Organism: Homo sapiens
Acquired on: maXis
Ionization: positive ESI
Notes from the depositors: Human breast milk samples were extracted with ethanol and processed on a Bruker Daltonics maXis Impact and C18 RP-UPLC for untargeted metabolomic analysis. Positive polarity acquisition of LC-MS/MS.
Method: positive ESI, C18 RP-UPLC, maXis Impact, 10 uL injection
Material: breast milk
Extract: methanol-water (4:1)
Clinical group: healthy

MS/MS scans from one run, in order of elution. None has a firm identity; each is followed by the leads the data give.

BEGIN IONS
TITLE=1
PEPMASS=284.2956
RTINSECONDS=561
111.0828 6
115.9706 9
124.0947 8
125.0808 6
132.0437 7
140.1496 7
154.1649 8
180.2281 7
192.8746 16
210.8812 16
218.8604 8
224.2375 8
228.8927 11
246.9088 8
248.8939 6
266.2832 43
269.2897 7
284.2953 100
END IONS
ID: Best ion formula, uncertain: C18H38NO+.

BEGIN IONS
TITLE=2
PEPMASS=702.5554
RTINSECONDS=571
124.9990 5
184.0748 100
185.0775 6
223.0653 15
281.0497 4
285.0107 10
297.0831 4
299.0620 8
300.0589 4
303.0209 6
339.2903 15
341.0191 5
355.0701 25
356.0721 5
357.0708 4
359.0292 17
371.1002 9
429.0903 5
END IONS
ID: Likely siloxane background ion.

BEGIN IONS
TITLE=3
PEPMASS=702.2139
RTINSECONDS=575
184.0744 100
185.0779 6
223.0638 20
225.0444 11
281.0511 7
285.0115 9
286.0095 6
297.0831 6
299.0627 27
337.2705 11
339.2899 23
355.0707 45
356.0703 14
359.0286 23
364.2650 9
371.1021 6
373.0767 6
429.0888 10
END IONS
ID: Likely siloxane background ion.

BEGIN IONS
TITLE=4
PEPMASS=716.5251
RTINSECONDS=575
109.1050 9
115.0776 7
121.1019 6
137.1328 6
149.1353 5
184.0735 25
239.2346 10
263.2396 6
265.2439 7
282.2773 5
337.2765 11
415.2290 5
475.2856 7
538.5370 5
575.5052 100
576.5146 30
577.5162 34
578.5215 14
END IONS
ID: Composition C39H75NO8P+; not identified further. This scan alone may not settle the call.
Peaks:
577.5162 = C37H69O4+
575.5052 = C37H67O4+
538.5370 = C38H68N+
337.2765 = C24H35N+•
184.0735 = C5H15NO4P+
137.1328 = C10H17+
121.1019 = C9H13+

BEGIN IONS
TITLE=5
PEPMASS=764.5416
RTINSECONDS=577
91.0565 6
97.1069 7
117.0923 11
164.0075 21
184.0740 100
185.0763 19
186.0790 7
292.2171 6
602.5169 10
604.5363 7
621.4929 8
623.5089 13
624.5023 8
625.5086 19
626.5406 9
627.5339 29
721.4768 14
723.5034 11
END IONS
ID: Best ion formula, uncertain: C40H79NO10P+. Class: Glycerophospholipids.
Peaks:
602.5169 = C38H68NO4+
184.0740 = C5H15NO4P+

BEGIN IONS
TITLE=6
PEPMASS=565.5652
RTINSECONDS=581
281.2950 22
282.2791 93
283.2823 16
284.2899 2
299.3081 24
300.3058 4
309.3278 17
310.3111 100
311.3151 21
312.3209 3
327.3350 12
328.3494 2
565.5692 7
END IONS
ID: Likely N-[2-(hexadecanoylamino)ethyl]octadecanamide, CCCCCCCCCCCCCCCCCC(=O)NCCNC(=O)CCCCCCCCCCCCCCC or a close isomer (C36H72N2O2, [M+H]+). Class: Fatty Acyls. This scan alone may not settle the call.
Peaks:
565.5692 = C36H73N2O2+ (precursor)
310.3111 = C20H40NO+
309.3278 = C20H41N2+
282.2791 = C18H36NO+
281.2950 = C18H37N2+
Candidates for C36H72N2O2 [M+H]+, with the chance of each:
N-[2-(hexadecanoylamino)ethyl]octadecanamide, CCCCCCCCCCCCCCCCCC(=O)NCCNC(=O)CCCCCCCCCCCCCCC, p=0.72
none of these, p=0.28

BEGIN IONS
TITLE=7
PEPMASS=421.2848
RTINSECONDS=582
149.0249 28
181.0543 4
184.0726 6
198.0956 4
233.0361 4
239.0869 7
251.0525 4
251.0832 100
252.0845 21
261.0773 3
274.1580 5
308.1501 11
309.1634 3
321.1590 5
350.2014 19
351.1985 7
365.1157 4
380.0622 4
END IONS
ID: Best ion formula, uncertain: C27H37N2O2+. This scan alone may not settle the call.

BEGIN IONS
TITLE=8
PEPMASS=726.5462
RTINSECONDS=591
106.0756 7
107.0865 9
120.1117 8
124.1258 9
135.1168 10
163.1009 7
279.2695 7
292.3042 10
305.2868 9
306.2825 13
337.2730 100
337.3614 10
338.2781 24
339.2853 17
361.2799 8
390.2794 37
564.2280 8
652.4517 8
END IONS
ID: Best ion formula, uncertain: C41H77NO7P+.
Peaks:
390.2794 = C27H36NO+
337.2730 = C21H37O3+
279.2695 = C19H35O+
135.1168 = C10H15+

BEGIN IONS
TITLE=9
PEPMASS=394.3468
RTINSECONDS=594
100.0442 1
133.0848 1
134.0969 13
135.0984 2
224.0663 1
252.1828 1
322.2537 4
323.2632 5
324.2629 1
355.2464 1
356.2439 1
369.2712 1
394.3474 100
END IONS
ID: [M+H]+ of C28H43N; best candidate, uncertain: DODPA, CC(C)(C)CC(C)(C)c1ccc(Nc2ccc(C(C)(C)CC(C)(C)C)cc2)cc1. This scan alone may not settle the call.
Peaks:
394.3474 = C28H44N+ (precursor)
322.2537 = C23H32N+ (C5H12 lost)
134.0969 = C9H12N+
Candidates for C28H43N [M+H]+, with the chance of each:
DODPA, CC(C)(C)CC(C)(C)c1ccc(Nc2ccc(C(C)(C)CC(C)(C)C)cc2)cc1, p=0.65
CCC(C)CC(C)(C)c1ccc(Nc2ccc(C(C)(C)CC(C)(C)C)cc2)cc1, p=0.04
none of these, p=0.31

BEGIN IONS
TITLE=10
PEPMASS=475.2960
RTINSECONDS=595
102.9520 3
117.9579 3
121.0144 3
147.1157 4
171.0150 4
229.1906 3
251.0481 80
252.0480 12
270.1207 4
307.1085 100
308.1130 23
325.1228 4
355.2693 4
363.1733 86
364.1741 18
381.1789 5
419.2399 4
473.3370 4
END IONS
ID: C28H44O4P+; most likely C28H43O4P as [M+H]+. No structure assigned.
Peaks:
363.1733 = C20H28O4P+
307.1085 = C16H20O4P+
Candidates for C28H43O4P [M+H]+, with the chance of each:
bis(2,4-ditert-butylphenyl) hydrogen phosphate, CC(C)(C)c1ccc(OP(=O)(O)Oc2ccc(C(C)(C)C)cc2C(C)(C)C)c(C(C)(C)C)c1, p=0.30
bis(2,6-ditert-butylphenyl) hydrogen phosphate, CC(C)(C)c1cccc(C(C)(C)C)c1OP(=O)(O)Oc1c(C(C)(C)C)cccc1C(C)(C)C, p=0.07
CC(C)(C)CC(C)(C)c1ccc(OP(=O)(O)Oc2ccc(C(C)(C)CC(C)(C)C)cc2)cc1, p=0.04
bis(3,5-ditert-butylphenyl) hydrogen phosphate, CC(C)(C)c1cc(OP(=O)(O)Oc2cc(C(C)(C)C)cc(C(C)(C)C)c2)cc(C(C)(C)C)c1, p=0.03
none of these, p=0.56

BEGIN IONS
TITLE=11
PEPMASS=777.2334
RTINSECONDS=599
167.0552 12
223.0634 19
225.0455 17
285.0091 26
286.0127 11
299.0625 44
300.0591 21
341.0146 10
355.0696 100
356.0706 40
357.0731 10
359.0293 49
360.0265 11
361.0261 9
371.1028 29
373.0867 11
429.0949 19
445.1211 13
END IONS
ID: Likely siloxane background ion.

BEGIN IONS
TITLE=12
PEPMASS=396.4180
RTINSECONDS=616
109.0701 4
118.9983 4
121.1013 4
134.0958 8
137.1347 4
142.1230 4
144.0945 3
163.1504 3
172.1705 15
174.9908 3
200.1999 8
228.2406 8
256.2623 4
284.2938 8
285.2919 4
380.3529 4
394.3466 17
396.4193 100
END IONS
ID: Best ion formula, uncertain: C26H54NO+. This scan alone may not settle the call.

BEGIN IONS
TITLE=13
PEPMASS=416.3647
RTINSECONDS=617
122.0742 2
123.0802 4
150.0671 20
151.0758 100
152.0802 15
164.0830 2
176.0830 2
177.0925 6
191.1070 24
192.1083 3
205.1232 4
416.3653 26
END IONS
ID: Candidate ion formulas, none certain: C24H51NO2P+ (65% of fragment height).

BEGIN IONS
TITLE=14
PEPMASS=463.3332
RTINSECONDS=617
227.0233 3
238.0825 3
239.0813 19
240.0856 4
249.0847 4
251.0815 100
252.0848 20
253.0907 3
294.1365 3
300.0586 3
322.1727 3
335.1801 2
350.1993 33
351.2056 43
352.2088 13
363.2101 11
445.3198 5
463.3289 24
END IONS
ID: [M+H]+ of C30H42N2O2; a weak lead is 1,4-bis(octylamino)anthracene-9,10-dione, CCCCCCCCNc1ccc(NCCCCCCCC)c2c1C(=O)c1ccccc1C2=O or something close to it.
Peaks:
463.3289 = C30H43N2O2+ (precursor)
445.3198 = C30H41N2O+ (H2O lost)
351.2056 = C22H27N2O2+
350.1993 = C22H26N2O2+•
251.0815 = C15H11N2O2+
239.0813 = C14H11N2O2+
Candidates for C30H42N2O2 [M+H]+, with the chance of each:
1,4-bis(octylamino)anthracene-9,10-dione, CCCCCCCCNc1ccc(NCCCCCCCC)c2c1C(=O)c1ccccc1C2=O, p=0.26
1,4-bis(2-ethylhexylamino)anthracene-9,10-dione, CCCCC(CC)CNc1ccc(NCC(CC)CCCC)c2c1C(=O)c1ccccc1C2=O, p=0.26
none of these, p=0.48

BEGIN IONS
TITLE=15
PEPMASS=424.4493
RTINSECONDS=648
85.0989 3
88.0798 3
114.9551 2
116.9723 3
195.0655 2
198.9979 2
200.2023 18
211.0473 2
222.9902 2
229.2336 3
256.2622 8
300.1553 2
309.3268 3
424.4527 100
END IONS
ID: Composition C28H58NO+; not identified further. This scan alone may not settle the call.

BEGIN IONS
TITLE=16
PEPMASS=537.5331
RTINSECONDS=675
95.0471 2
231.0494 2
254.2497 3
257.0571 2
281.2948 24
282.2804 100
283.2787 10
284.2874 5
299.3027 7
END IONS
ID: [M+H]+ of C34H68N2O2; a weak lead is N-[2-(hexadecanoylamino)ethyl]hexadecanamide, CCCCCCCCCCCCCCCC(=O)NCCNC(=O)CCCCCCCCCCCCCCC or something close to it. This scan alone may not settle the call.
Peaks:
282.2804 = C18H36NO+
281.2948 = C18H37N2+
Candidates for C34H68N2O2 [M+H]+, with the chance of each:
N-[2-(hexadecanoylamino)ethyl]hexadecanamide, CCCCCCCCCCCCCCCC(=O)NCCNC(=O)CCCCCCCCCCCCCCC, p=0.68
none of these, p=0.32

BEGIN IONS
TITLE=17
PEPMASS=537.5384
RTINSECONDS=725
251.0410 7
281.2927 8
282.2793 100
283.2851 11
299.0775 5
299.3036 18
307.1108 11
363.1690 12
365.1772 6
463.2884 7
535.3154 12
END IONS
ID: Best ion formula, uncertain: C34H69N2O2+. This scan alone may not settle the call.
Peaks:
282.2793 = C18H36NO+
Candidates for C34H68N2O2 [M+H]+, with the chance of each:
N-[2-(hexadecanoylamino)ethyl]hexadecanamide, CCCCCCCCCCCCCCCC(=O)NCCNC(=O)CCCCCCCCCCCCCCC, p=0.41
none of these, p=0.59

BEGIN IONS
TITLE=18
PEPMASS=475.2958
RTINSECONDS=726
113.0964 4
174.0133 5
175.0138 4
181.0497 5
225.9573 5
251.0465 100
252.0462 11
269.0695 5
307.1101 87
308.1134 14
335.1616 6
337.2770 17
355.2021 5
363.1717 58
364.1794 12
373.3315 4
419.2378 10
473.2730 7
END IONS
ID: C28H44O4P+; most likely C28H43O4P as [M+H]+. No structure assigned.
Peaks:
364.1794 = C20H29O4P+•
363.1717 = C20H28O4P+
355.2021 = C19H32O4P+
307.1101 = C16H20O4P+
251.0465 = C12H12O4P+
113.0964 = C7H13O+
Candidates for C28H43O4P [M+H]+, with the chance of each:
bis(2,4-ditert-butylphenyl) hydrogen phosphate, CC(C)(C)c1ccc(OP(=O)(O)Oc2ccc(C(C)(C)C)cc2C(C)(C)C)c(C(C)(C)C)c1, p=0.30
bis(2,6-ditert-butylphenyl) hydrogen phosphate, CC(C)(C)c1cccc(C(C)(C)C)c1OP(=O)(O)Oc1c(C(C)(C)C)cccc1C(C)(C)C, p=0.07
CC(C)(C)CC(C)(C)c1ccc(OP(=O)(O)Oc2ccc(C(C)(C)CC(C)(C)C)cc2)cc1, p=0.04
bis(3,5-ditert-butylphenyl) hydrogen phosphate, CC(C)(C)c1cc(OP(=O)(O)Oc2cc(C(C)(C)C)cc(C(C)(C)C)c2)cc(C(C)(C)C)c1, p=0.03
none of these, p=0.56

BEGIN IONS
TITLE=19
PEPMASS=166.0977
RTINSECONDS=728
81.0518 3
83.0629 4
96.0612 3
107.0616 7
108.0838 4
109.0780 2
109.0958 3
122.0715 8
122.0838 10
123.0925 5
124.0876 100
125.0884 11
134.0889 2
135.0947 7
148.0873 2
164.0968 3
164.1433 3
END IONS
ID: C8H12N3O+; most likely C8H11N3O as [M+H]+. No structure assigned. This scan alone may not settle the call.
Peaks:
124.0876 = C6H10N3+ (C2H2O lost)
123.0925 = C7H11N2+ (HNCO lost)
122.0838 = C7H10N2+•
122.0715 = C6H8N3+ (C2H4O lost)
Candidates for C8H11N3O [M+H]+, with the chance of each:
N-(4,6-dimethylpyrimidin-2-yl)acetamide, CC(=O)Nc1nc(C)cc(C)n1, p=0.17
none of these, p=0.83

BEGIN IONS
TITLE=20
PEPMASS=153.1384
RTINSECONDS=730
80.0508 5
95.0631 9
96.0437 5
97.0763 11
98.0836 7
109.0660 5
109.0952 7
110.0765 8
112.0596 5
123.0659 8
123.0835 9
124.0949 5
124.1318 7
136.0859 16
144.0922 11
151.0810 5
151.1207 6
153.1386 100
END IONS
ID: Best ion formula, uncertain: C9H17N2+.

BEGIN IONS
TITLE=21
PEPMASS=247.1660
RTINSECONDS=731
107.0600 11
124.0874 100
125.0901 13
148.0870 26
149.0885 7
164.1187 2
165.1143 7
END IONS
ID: Best ion formula, uncertain: C12H19N6+.
Peaks:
165.1143 = C8H13N4+ (C4H6N2 lost)
148.0870 = C8H10N3+ (C4H9N3 lost)
124.0874 = C6H10N3+
107.0600 = C6H7N2+

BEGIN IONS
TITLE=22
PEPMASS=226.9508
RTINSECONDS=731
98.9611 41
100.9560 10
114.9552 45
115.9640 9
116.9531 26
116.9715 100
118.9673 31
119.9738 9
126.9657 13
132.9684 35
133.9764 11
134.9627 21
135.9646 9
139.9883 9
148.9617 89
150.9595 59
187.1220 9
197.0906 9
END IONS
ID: Likely inorganic or metal-containing ion.

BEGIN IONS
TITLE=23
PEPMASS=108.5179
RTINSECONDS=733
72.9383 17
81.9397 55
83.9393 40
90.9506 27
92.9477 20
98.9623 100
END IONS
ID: Likely inorganic or metal-containing ion.

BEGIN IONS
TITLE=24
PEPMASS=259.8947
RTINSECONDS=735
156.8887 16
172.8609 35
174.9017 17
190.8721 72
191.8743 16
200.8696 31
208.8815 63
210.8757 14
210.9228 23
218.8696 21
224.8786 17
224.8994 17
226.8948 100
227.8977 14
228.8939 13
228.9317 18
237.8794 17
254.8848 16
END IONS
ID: Likely inorganic or metal-containing ion.

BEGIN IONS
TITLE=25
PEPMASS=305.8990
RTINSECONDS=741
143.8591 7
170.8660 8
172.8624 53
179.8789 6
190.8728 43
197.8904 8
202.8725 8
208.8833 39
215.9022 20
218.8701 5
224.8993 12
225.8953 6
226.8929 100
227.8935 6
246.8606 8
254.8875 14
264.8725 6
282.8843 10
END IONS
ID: Likely inorganic or metal-containing ion.
